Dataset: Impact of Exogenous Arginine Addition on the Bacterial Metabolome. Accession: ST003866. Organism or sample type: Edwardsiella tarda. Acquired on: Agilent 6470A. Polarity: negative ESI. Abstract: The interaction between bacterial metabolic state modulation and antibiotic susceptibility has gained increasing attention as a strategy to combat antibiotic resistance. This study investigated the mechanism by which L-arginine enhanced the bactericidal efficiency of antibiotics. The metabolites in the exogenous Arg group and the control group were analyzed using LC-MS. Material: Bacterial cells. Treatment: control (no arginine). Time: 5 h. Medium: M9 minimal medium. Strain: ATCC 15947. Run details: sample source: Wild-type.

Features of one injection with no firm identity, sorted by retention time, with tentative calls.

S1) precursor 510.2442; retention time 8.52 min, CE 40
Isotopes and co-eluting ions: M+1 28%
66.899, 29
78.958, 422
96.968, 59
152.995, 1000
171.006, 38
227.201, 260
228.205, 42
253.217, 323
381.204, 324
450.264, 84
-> [M-H]- of C22H42NO10P; a weak lead is CCCCCCCCCCCCCC(=O)OCC(O)COP(=O)(O)OCC(NC(C)=O)C(=O)O or something close to it.
Assigned peaks: 78.958: O3P- | 96.968: H2O4P- | 152.995: C3H6O5P- | 227.201: C14H27O2- | 253.217: C16H29O2- | 381.204: C17H34O7P-
Possible structures for C22H42NO10P [M-H]- (probability): CCCCCCCCCCCCCC(=O)OCC(O)COP(=O)(O)OCC(NC(C)=O)C(=O)O, p=55% | something else, p=45%

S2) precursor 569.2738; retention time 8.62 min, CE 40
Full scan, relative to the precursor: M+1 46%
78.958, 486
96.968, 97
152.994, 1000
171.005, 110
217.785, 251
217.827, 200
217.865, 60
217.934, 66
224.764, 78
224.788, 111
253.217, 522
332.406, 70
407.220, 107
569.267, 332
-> Likely formula C25H47O12P ([M-H]-, ion C25H46O12P-). Likely class: Glycerophospholipids.
Assigned peaks: 78.958: O3P- | 96.968: H2O4P- | 152.994: C3H6O5P- | 171.005: C3H8O6P- | 253.217: C16H29O2- | 407.220: C19H36O7P- | 569.267: C25H46O12P- (precursor)

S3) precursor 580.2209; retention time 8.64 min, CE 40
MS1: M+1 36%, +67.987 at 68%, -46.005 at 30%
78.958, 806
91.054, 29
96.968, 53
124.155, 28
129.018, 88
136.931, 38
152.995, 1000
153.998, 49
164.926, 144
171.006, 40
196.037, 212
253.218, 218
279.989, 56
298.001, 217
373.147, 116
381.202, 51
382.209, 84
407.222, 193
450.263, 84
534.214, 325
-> Formula candidates: C30H35N3O7P- 0.19. Neutral losses: CH2O2 to 534.214.

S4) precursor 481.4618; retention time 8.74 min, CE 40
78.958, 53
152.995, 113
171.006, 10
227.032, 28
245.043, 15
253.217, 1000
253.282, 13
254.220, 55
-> Formula candidates: C31H61O3- 0.78. The first would be C31H62O3 as [M-H]-. The spectrum may be mixed.

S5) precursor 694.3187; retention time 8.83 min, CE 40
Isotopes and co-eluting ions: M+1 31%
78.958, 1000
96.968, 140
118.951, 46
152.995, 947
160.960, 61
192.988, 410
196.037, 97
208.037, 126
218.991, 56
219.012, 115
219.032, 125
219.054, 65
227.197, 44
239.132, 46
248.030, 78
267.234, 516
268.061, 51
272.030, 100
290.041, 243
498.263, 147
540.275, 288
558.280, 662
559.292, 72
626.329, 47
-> Tentative composition C29H54NNaO14P-. This ion alone may not settle the call.
Assigned peaks: 78.958: O3P- | 96.968: H2O4P- | 160.960: C2H3NaO5P- | 192.988: C3H7NaO6P- | 219.012: C5H8NaO8- | 267.234: C17H31O2- | 268.061: C15H10NO4- | 498.263: C23H41NNaO9-

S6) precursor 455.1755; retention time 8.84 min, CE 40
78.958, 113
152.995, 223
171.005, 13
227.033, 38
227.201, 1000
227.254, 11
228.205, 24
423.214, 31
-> Formula candidates: C22H33O6P2- 0.45. The spectrum may be mixed.

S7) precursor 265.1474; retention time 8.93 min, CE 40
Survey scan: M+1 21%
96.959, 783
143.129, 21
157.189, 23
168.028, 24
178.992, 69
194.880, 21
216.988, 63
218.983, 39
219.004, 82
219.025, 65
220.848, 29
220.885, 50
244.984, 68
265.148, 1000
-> Likely Dodecyl sulfate, CCCCCCCCCCCCOS(=O)(=O)O or a close isomer (C12H26O4S, [M-H]-). Likely class: Organic sulfuric acids and derivatives.
Assigned peaks: 96.959: HO4S- | 265.148: C12H25O4S- (precursor)
Possible structures for C12H26O4S [M-H]- (probability): Dodecyl sulfate, CCCCCCCCCCCCOS(=O)(=O)O, p=86% | something else, p=14%

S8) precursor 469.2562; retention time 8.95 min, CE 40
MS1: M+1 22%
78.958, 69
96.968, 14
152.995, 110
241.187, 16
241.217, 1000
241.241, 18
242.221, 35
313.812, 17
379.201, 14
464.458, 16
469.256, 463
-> Likely the lipid LPG 15:0 (C21H43O9P, [M-H]-).
Assigned peaks: 78.958: O3P- | 152.995: C3H6O5P- | 241.217: C15H29O2- | 469.256: C21H42O9P- (precursor)

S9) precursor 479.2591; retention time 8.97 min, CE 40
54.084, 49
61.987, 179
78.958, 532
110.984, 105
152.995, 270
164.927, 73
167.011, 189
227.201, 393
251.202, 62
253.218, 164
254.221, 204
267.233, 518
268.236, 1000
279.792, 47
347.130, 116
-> Tentative composition C22H41NO8P-. The selected precursor is its M+1 isotope peak.

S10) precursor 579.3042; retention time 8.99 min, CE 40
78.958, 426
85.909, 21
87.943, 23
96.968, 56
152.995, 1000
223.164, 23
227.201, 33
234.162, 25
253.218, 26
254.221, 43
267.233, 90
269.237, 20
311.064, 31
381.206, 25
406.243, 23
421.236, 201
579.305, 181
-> Tentative composition C26H48N2O10P-. This ion alone may not settle the call.
Assigned peaks: 78.958: O3P- | 96.968: H2O4P- | 267.233: C17H31O2- | 421.236: C20H38O7P- | 579.305: C26H48N2O10P- (precursor)

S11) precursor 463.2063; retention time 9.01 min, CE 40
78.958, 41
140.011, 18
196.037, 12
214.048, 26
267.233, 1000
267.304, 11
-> Unassigned.

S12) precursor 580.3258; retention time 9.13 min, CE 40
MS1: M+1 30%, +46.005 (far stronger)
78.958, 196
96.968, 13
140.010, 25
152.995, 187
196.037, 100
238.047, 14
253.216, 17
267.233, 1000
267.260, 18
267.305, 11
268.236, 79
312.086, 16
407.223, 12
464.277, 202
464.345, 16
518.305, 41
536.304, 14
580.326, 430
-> Likely formula C27H52NO10P ([M-H]-, ion C27H51NO10P-).
Assigned peaks: 78.958: O3P- | 152.995: C3H6O5P- | 196.037: C5H11NO5P- | 267.233: C17H31O2- | 464.277: C22H43NO7P- | 580.326: C27H51NO10P- (precursor)

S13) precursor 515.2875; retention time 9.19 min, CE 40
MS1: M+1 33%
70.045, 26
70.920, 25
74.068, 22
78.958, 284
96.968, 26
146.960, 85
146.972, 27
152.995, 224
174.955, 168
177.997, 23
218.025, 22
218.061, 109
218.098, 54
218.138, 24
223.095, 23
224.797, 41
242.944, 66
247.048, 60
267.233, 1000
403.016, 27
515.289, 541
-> Tentative composition C25H44N2O7P-. This ion alone may not settle the call.
Assigned peaks: 78.958: O3P- | 146.960: C2N2O4P- | 174.955: C3N2O5P- | 218.061: C15H8NO- | 218.098: C16H12N- | 247.048: C8H12N2O5P- | 267.233: C17H31O2- | 515.289: C25H44N2O7P- (precursor)

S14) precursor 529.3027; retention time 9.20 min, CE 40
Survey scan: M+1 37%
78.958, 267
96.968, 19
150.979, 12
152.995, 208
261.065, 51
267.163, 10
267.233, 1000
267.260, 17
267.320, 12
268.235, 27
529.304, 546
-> Formula candidates: C24H51O8P2- 0.23.

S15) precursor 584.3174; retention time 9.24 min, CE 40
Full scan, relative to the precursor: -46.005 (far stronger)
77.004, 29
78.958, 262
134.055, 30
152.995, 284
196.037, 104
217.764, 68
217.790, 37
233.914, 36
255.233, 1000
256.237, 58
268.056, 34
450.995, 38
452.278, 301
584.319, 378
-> Tentative composition C26H51NO11P-.
Assigned peaks: 78.958: O3P- | 152.995: C3H6O5P- | 196.037: C5H11NO5P- | 255.233: C16H31O2- | 452.278: C21H43NO7P- | 584.319: C26H51NO11P- (precursor)

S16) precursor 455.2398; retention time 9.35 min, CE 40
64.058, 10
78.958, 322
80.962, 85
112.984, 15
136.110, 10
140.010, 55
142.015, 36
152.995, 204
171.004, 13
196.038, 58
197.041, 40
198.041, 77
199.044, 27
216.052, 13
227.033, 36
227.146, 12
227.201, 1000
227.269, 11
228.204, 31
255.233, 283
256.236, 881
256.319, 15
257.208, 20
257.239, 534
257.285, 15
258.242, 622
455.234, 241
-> Tentative composition C20H40O9P-. Likely class: Glycerophospholipids. The spectrum may be mixed.
Assigned peaks: 78.958: O3P- | 152.995: C3H6O5P- | 227.201: C14H27O2- | 255.233: C16H31O2- | 455.234: C20H40O9P- (precursor)
